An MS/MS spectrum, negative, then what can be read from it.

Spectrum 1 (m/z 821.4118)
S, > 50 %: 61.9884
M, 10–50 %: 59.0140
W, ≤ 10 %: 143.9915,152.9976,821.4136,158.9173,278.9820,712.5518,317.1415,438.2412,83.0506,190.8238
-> Low-mass fragments fit 83.0506 C5H7O-, 59.0140 C2H3O2-. No confident formula. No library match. CE 27.5.

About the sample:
Source given for the study: Prunus persica
Mass spectrometer: Q Exactive
Title: Reference metabolome of Prunus persica, several tissues, redundant spectra removed
